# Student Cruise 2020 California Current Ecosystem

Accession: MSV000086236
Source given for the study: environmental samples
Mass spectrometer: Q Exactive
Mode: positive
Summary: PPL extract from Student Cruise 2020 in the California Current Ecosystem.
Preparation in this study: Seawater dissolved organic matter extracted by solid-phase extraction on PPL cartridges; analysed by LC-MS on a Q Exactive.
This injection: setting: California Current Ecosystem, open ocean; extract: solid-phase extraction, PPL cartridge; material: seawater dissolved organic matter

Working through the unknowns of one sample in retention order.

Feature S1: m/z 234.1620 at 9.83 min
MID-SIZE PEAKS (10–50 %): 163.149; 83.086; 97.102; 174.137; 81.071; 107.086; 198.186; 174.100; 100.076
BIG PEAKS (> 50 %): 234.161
Precursor loses HCl to 198.186. Fragments with one fitting formula: 163.149 C12H19+, 107.086 C8H11+, 100.076 C5H10NO+, 97.102 C7H13+, 83.086 C6H11+, 81.071 C6H9+.

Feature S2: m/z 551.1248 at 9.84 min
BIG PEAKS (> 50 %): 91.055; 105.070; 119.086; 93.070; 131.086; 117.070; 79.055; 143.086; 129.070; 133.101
Fragments with one fitting formula: 143.086 C11H11+, 131.086 C10H11+, 129.070 C10H9+, 119.086 C9H11+, 117.070 C9H9+, 105.070 C8H9+, 93.070 C7H9+, 91.055 C7H7+, 79.055 C6H7+. Commonly read as 91.055 (benzyl or tropylium), though other structures fit. Tentative formulas, best first: C22H31O12S2+ (91% of fragment height).

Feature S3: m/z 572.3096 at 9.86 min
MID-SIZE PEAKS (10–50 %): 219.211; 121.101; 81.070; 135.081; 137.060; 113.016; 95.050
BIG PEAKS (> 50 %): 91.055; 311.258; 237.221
Likely the lipid SQMG 16:1 (C25H46O11S, [M+NH4]+). This scan alone may not settle the call. (p = 0.73).
Annotated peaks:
- 81.070 C6H9+
- 91.055 C7H7+
- 95.050 C6H7O+
- 121.101 C9H13+
- 135.081 C9H11O+
- 137.060 C8H9O2+
- 219.211 C16H27+
- 237.221 C16H29O+
- 311.258 C19H35O3+

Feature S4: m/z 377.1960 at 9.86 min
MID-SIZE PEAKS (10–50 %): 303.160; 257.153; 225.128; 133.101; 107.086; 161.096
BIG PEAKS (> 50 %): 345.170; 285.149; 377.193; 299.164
Precursor loses CH4O to 345.170. Fragments with one fitting formula: 161.096 C11H13O+, 107.086 C8H11+.

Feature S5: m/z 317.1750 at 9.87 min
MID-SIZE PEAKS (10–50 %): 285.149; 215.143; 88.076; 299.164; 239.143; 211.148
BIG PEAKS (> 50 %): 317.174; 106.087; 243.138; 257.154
Ion formula C19H25O4+; adduct and structure open. (p = 1.00).
Annotated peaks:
- 211.148 C16H19+
- 215.143 C15H19O+
- 239.143 C17H19O+ (loss of C2H6O3)
- 243.138 C16H19O2+ (loss of C3H6O2)
- 257.154 C17H21O2+ (loss of C2H4O2)
- 285.149 C18H21O3+ (loss of CH4O)
- 317.174 C19H25O4+ (precursor)

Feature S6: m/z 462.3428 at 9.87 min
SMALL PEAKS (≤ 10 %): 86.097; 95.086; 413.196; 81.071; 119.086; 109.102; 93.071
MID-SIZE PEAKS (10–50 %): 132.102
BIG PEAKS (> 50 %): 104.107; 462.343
[M+H]+ of C24H47NO7; a weak lead is LDGCC 14:0, CCCCCCCCCCCCCC(=O)OCC(O)COC(OCC[N+](C)(C)C)C(=O)[O-] or something close to it. (p = 0.65).
Chance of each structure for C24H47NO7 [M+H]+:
- 44% LDGCC 14:0, CCCCCCCCCCCCCC(=O)OCC(O)COC(OCC[N+](C)(C)C)C(=O)[O-]
- 56% none of these
Annotated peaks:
- 104.107 C5H14NO+
- 132.102 C6H14NO2+
- 462.343 C24H48NO7+ (precursor)

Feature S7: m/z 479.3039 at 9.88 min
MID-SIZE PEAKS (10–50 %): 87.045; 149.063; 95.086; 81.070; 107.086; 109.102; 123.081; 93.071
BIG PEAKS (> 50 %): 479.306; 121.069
Tentative formulas, best first: C24H47O7S+ (96% of fragment height). Top candidate: [M+H]+ of C24H46O7S. Under C24H47O7S+: fragment formulas: 149.063 C6H13O2S+, 123.081 C8H11O+, 121.069 C5H13OS+, 109.102 C8H13+, 107.086 C8H11+, 95.086 C7H11+, 93.071 C7H9+, 87.045 C4H7O2+, 81.070 C6H9+.

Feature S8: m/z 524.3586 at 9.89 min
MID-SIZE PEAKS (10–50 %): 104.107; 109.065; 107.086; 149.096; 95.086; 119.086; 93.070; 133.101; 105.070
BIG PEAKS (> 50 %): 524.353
Tentative formulas, best first: C29H50NO7+ (87% of fragment height). Under C29H50NO7+: main product ions: 149.096 C10H13O+, 119.086 C9H11+, 109.065 C7H9O+, 107.086 C8H11+, 105.070 C8H9+, 104.107 C5H14NO+, 95.086 C7H11+, 93.070 C7H9+.

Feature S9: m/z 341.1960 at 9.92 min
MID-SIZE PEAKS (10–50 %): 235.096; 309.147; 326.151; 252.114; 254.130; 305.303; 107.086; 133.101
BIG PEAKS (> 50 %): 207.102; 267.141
Ion C18H29O6+, likely [M+H]+ of C18H28O6; structure open. (p = 0.85).
Annotated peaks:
- 107.086 C8H11+
- 207.102 C12H15O3+
- 254.130 C17H18O2+•

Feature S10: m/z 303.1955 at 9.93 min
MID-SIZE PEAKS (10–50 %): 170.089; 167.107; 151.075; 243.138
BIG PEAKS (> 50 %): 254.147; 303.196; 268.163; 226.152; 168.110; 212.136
Ion formula probably C19H27O3+. (p = 0.73).
Annotated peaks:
- 151.075 C9H11O2+
- 167.107 C10H15O2+
- 243.138 C16H19O2+ (loss of C3H8O)
- 303.196 C19H27O3+ (precursor)

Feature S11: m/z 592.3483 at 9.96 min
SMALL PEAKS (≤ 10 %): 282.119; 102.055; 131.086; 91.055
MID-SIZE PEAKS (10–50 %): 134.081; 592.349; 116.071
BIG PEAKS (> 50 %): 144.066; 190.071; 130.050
Ion formula probably C32H50NO9+. This scan alone may not settle the call. (p = 0.74).
Annotated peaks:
- 91.055 C7H7+
- 102.055 C4H8NO2+
- 116.071 C5H10NO2+
- 130.050 C5H8NO3+
- 131.086 C10H11+
- 134.081 C5H12NO3+
- 144.066 C6H10NO3+
- 190.071 C7H12NO5+
- 282.119 C10H20NO8+
- 592.349 C32H50NO9+ (precursor)

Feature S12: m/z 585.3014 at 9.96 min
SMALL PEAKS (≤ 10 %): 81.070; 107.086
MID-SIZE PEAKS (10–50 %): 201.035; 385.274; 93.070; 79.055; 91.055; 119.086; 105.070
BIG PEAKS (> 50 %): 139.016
Fragments with one fitting formula: 119.086 C9H11+, 107.086 C8H11+, 105.070 C8H9+, 93.070 C7H9+, 91.055 C7H7+, 81.070 C6H9+, 79.055 C6H7+. Tentative formulas, best first: C24H51NaO12P+ (97% of fragment height).

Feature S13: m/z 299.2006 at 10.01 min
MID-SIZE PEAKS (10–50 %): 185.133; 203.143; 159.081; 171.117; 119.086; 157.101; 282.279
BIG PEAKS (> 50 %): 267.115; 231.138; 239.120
Ion formula C20H27O2+; adduct and structure open. (p = 0.99).
Annotated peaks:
- 119.086 C9H11+
- 157.101 C12H13+
- 159.081 C11H11O+
- 171.117 C13H15+
- 185.133 C14H17+
- 203.143 C14H19O+ (loss of C6H8O)
- 231.138 C15H19O2+ (loss of C5H8)

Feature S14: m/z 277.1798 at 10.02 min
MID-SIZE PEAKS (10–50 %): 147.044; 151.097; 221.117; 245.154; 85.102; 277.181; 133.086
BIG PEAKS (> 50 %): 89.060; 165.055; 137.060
[M+H]+ of C17H24O3; a weak lead is 3,5-Di-tert-butyl-4-hydroxycinnamic acid, (E)-, CC(C)(C)c1cc(C=CC(=O)O)cc(C(C)(C)C)c1O or something close to it. (p = 0.50).
Chance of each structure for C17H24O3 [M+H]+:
- 17% 3,5-Di-tert-butyl-4-hydroxycinnamic acid, (E)-, CC(C)(C)c1cc(C=CC(=O)O)cc(C(C)(C)C)c1O
- 83% none of these
Annotated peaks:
- 85.102 C6H13+
- 137.060 C8H9O2+
- 147.044 C9H7O2+
- 165.055 C9H9O3+
- 221.117 C13H17O3+ (loss of C4H8)
- 245.154 C16H21O2+ (loss of CH4O)
- 277.181 C17H25O3+ (precursor)

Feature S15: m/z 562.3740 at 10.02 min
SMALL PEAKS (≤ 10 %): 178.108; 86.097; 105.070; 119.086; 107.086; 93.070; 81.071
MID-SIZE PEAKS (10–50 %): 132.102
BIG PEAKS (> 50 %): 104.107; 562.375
[M+H]+ of C32H51NO7; a weak lead is LDGCC 22:6, CCC=CCC=CCC=CCC=CCC=CCC=CCCC(=O)OCC(O)COC(OCC[N+](C)(C)C)C(=O)[O-] or something close to it. (p = 0.66).
Chance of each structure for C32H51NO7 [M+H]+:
- 66% LDGCC 22:6, CCC=CCC=CCC=CCC=CCC=CCC=CCCC(=O)OCC(O)COC(OCC[N+](C)(C)C)C(=O)[O-]
- 3% CCC=CCC=CCC=CCC=CCC=CCC=CCCC(=O)OC(CO)COC(OCC[N+](C)(C)C)C(=O)[O-] (in silico)
- 31% none of these
Annotated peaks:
- 86.097 C5H12N+
- 104.107 C5H14NO+
- 132.102 C6H14NO2+
- 178.108 C7H16NO4+
- 562.375 C32H52NO7+ (precursor)

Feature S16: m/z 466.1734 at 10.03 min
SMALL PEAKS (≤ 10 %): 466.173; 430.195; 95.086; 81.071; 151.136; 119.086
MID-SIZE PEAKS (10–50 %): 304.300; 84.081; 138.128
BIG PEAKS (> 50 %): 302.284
Fragments with one fitting formula: 138.128 C9H16N+, 95.086 C7H11+, 84.081 C5H10N+, 81.071 C6H9+.

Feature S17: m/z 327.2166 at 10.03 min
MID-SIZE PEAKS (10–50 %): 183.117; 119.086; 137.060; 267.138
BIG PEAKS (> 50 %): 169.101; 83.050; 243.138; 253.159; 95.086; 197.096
Ion C18H31O5+, likely [M+H]+ of C18H30O5; structure open. (p = 0.87).
Annotated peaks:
- 83.050 C5H7O+
- 95.086 C7H11+
- 119.086 C9H11+
- 137.060 C8H9O2+
- 169.101 C13H13+
- 243.138 C16H19O2+ (loss of C2H12O3)

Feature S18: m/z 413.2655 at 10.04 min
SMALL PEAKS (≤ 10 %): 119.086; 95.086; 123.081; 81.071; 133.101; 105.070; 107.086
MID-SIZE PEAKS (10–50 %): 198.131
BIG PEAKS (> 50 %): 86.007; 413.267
Ion formula probably C21H37N2O6+. Another ion of the same compound would help confirm this. Much of the strong signal is not assigned to this ion.

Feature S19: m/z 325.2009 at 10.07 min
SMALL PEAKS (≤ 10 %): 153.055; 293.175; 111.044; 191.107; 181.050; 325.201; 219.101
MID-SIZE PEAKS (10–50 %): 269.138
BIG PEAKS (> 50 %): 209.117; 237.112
Ion C18H29O5+, likely [M+H]+ of C18H28O5; structure open. (p = 0.84).
Annotated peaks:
- 111.044 C6H7O2+
- 153.055 C8H9O3+
- 181.050 C9H9O4+
- 191.107 C12H15O2+
- 209.117 C12H17O3+
- 237.112 C13H17O4+ (loss of C5H12O)
- 269.138 C14H21O5+ (loss of C4H8)
- 325.201 C18H29O5+ (precursor)

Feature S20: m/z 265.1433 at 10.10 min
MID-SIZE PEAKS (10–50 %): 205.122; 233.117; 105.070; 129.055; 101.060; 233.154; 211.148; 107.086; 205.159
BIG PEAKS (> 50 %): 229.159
Precursor loses CH4O to 233.117, C2H4O2 to 205.122. Fragments with one fitting formula: 129.055 C6H9O3+, 107.086 C8H11+, 105.070 C8H9+, 101.060 C5H9O2+.

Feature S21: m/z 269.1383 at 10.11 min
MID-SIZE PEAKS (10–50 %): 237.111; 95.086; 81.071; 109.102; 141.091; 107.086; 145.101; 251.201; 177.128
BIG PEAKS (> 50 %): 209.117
Ion C14H21O5+, likely [M+H]+ of C14H20O5; structure open. (p = 0.92).
Annotated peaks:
- 81.071 C6H9+
- 95.086 C7H11+
- 107.086 C8H11+
- 109.102 C8H13+
- 141.091 C8H13O2+
- 177.128 C12H17O+ (loss of C2H4O4)

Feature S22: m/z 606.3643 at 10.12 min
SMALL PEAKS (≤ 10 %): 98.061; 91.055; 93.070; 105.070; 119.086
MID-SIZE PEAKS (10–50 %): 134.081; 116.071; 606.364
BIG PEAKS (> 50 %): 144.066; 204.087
Fragments with one fitting formula: 144.066 C6H10NO3+, 134.081 C5H12NO3+, 116.071 C5H10NO2+. Tentative formulas, best first: C33H52NO9+ (100% of fragment height).

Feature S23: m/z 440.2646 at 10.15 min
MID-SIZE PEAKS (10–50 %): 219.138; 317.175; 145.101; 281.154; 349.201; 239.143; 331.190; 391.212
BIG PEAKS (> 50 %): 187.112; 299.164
Ion C23H38NO7+, likely [M+NH4]+ of C23H34O7; structure open.

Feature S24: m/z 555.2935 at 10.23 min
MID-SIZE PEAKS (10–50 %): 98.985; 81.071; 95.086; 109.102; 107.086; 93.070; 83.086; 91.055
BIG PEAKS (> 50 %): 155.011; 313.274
Ion formula probably C30H44NaO8+. (p = 0.57).
Annotated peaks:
- 81.071 C6H9+
- 83.086 C6H11+
- 91.055 C7H7+
- 93.070 C7H9+
- 95.086 C7H11+
- 107.086 C8H11+
- 109.102 C8H13+
- 313.274 C19H37O3+

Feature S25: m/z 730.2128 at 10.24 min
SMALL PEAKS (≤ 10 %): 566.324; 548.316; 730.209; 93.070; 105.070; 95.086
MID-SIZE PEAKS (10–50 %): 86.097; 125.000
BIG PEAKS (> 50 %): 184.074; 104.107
Fragments with one fitting formula: 104.107 C5H14NO+, 86.097 C5H12N+. Commonly read as 104.107 (choline), though other structures fit.

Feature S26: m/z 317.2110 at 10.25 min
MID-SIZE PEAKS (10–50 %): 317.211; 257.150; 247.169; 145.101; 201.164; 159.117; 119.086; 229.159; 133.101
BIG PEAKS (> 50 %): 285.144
Ion formula C20H29O3+; adduct and structure open. (p = 1.00).
Annotated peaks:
- 119.086 C9H11+
- 159.117 C12H15+
- 201.164 C15H21+
- 229.159 C16H21O+ (loss of C4H8O2)
- 247.169 C16H23O2+ (loss of C4H6O)
- 317.211 C20H29O3+ (precursor)

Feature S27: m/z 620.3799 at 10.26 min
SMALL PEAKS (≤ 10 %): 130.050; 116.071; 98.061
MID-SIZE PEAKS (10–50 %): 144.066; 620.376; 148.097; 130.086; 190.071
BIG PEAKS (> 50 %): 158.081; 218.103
Tentative formulas, best first: C34H54NO9+ (100% of fragment height). Under C34H54NO9+: assigned ions: 218.103 C9H16NO5+, 190.071 C7H12NO5+, 158.081 C7H12NO3+.

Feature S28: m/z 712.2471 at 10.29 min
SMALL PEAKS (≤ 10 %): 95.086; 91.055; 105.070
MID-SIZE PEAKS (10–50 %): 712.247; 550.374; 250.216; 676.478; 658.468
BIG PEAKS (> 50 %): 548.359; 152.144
Fragments with one fitting formula: 152.144 C10H18N+, 105.070 C8H9+, 95.086 C7H11+, 91.055 C7H7+.

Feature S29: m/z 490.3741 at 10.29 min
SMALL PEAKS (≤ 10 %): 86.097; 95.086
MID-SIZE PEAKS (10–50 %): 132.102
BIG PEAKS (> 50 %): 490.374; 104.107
[M+H]+ of C26H51NO7; probably LDGCC 16:0, CCCCCCCCCCCCCCCC(=O)OCC(O)COC(OCC[N+](C)(C)C)C(=O)[O-] or a near isomer. (p = 0.84).
Chance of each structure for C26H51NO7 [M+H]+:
- 84% LDGCC 16:0, CCCCCCCCCCCCCCCC(=O)OCC(O)COC(OCC[N+](C)(C)C)C(=O)[O-]
- 16% none of these
Annotated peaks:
- 104.107 C5H14NO+
- 132.102 C6H14NO2+
- 490.374 C26H52NO7+ (precursor)

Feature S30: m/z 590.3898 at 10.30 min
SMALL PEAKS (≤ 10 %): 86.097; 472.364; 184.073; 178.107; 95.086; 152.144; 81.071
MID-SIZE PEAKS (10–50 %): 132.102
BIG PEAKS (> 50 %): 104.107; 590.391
Tentative formulas, best first: C30H56NO10+ (100% of fragment height). Under C30H56NO10+: main product ions: 472.364 C26H50NO6+, 132.102 C6H14NO2+, 104.107 C5H14NO+, 86.097 C5H12N+.

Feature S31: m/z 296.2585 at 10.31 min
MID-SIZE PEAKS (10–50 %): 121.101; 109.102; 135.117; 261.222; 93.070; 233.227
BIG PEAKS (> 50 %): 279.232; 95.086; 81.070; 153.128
Ion formula C18H34NO2+; adduct and structure open. (p = 1.00).
Annotated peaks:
- 81.070 C6H9+
- 93.070 C7H9+
- 95.086 C7H11+
- 109.102 C8H13+
- 121.101 C9H13+
- 135.117 C10H15+
- 153.128 C10H17O+
- 233.227 C17H29+ (loss of CH5NO2)
- 261.222 C18H29O+ (loss of H2O + NH3)

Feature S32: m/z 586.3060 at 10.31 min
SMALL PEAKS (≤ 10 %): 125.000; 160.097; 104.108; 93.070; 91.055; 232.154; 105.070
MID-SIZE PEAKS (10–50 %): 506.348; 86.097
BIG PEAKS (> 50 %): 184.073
Fragments with one fitting formula: 86.097 C5H12N+. Tentative formulas, best first: C29H50NO7P2+ (91% of fragment height).

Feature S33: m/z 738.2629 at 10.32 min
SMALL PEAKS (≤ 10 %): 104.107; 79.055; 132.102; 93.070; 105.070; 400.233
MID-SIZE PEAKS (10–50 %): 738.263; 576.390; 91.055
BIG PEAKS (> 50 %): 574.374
Fragments with one fitting formula: 132.102 C6H14NO2+, 105.070 C8H9+, 104.107 C5H14NO+, 93.070 C7H9+, 91.055 C7H7+, 79.055 C6H7+.

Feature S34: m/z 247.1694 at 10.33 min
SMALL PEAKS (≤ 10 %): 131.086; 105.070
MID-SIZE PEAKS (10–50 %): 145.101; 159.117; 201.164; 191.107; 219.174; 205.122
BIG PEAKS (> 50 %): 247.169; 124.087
Ion formula C16H23O2+; adduct and structure open. (p = 1.00).
Annotated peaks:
- 105.070 C8H9+
- 131.086 C10H11+
- 159.117 C12H15+ (loss of C4H8O2)
- 191.107 C12H15O2+ (loss of C4H8)
- 201.164 C15H21+ (loss of CH2O2)
- 205.122 C13H17O2+ (loss of C3H6)
- 219.174 C15H23O+ (loss of CO)
- 247.169 C16H23O2+ (precursor)
